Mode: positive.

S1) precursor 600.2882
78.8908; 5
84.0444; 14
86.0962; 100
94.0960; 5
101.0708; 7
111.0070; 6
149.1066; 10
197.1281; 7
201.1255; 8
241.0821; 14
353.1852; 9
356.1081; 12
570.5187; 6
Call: Small ions: 149.1066 C9H13N2+, 111.0070 C5H3O3+, 101.0708 C4H9N2O+, 86.0962 C5H12N+, 84.0444 C4H6NO+. Commonly read as 86.0962 (leucine or isoleucine immonium), though other structures fit. Retention time: 4.8 min.

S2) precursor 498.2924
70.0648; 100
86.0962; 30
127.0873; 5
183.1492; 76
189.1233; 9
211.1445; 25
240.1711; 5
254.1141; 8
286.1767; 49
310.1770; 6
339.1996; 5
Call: Small ions: 86.0962 C5H12N+, 70.0648 C4H8N+. Commonly read as 86.0962 (leucine or isoleucine immonium), 70.0648 (proline immonium), though other structures fit. Retention time: 4.9 min.

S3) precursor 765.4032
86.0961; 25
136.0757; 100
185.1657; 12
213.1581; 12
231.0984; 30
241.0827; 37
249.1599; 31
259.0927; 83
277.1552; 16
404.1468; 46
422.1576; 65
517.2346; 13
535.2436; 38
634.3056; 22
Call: Small ions: 136.0757 C8H10NO+, 86.0961 C5H12N+. Commonly read as 136.0757 (tyrosine immonium), 86.0961 (leucine or isoleucine immonium), though other structures fit. Retention time: 5.2 min.

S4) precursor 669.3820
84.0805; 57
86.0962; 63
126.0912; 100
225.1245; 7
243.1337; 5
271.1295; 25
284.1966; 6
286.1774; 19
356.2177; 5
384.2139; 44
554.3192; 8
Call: Small ions: 126.0912 C7H12NO+, 86.0962 C5H12N+, 84.0805 C5H10N+. Commonly read as 86.0962 (leucine or isoleucine immonium), 84.0805 (lysine or pipecolate immonium), though other structures fit. Retention time: 5.3 min.

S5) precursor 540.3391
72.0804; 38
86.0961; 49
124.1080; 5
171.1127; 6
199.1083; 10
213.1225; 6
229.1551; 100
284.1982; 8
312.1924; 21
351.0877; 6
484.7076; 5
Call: Small ions: 171.1127 C8H15N2O2+, 86.0961 C5H12N+, 72.0804 C4H10N+. Commonly read as 86.0961 (leucine or isoleucine immonium), though other structures fit. Retention time: 5.8 min.

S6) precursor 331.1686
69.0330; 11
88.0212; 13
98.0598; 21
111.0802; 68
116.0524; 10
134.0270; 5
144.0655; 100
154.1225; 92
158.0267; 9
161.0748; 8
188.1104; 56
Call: Tentative formulas, best first: C15H27N2O4S+ (score 0.80, explains 88%). Top candidate: [M+H]+ of C15H26N2O4S. Assuming C15H27N2O4S+: peaks explained: 188.1104 C9H18NOS+, 161.0748 C6H13N2OS+, 158.0267 C6H8NO2S+, 154.1225 C9H16NO+, 144.0655 C6H10NO3+, 134.0270 C4H8NO2S+, 116.0524 C5H10NS+, 111.0802 C7H11O+, 98.0598 C5H8NO+, 88.0212 C3H6NS+, 69.0330 C4H5O+. Retention time: 5.9 min.

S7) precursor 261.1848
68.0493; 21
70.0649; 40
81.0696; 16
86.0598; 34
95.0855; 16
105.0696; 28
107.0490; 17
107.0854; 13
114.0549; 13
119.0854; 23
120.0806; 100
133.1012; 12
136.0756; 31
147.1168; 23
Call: Small ions: 147.1168 C11H15+, 133.1012 C10H13+, 119.0854 C9H11+, 107.0854 C8H11+, 107.0490 C7H7O+, 105.0696 C8H9+, 95.0855 C7H11+, 81.0696 C6H9+, 70.0649 C4H8N+, 68.0493 C4H6N+. Commonly read as 70.0649 (proline immonium), though other structures fit. Retention time: 6.7 min.

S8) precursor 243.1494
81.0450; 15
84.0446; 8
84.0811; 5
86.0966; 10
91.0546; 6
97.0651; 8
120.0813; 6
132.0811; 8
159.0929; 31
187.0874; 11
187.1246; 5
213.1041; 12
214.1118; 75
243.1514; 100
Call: Precursor loses C4H8 to 187.0874. Small ions: 132.0811 C9H10N+, 97.0651 C6H9O+, 91.0546 C7H7+, 84.0811 C5H10N+, 84.0446 C4H6NO+, 81.0450 C4H5N2+. Retention time: 8.0 min.

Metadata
Species: Amycolatopsis japonicum
MS platform: Orbitrap ID-X
Preparation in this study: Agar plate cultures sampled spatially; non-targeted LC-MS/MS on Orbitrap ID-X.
Genotype: EDDS gene deletion mutant
Setting: agar plate
Project: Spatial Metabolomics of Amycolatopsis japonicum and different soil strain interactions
